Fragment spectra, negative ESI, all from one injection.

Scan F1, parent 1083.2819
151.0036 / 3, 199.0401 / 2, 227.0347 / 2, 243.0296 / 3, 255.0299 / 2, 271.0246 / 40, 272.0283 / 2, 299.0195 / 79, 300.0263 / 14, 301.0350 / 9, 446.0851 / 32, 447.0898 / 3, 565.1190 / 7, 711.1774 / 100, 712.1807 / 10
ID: C47H55O29-; most likely C46H54O27 as [M+HCOO]-. No structure assigned. Collision energy 27.5.
Fragment ions: 446.0851 C21H18O11-• | 711.1774 C31H35O19-

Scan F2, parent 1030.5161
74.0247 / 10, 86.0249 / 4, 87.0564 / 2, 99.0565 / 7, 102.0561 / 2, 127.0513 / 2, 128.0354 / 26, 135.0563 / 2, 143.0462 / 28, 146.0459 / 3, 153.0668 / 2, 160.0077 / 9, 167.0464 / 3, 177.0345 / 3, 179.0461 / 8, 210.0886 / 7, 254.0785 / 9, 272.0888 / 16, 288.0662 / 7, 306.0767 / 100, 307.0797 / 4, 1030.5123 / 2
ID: By mass alone: 143.0462 C5H7N2O3-, 128.0354 C5H6NO3-, 99.0565 C4H7N2O-, 74.0247 C2H4NO2-. Collision energy 27.5.

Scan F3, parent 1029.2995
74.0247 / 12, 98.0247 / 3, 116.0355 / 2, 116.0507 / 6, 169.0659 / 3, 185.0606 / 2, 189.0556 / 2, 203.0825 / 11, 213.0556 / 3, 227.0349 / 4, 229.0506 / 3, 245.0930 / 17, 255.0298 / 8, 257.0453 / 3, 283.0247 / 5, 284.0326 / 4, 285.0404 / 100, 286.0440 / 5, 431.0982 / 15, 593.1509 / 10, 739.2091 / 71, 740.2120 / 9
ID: By mass alone: 116.0507 C8H6N-, 74.0247 C2H4NO2-. Collision energy 27.5.

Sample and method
Organism listed for the study: Euonymus alatus
Instrument: Q Exactive
Dataset: Reference metabolome of Euonymus alatus, several tissues, redundant spectra removed
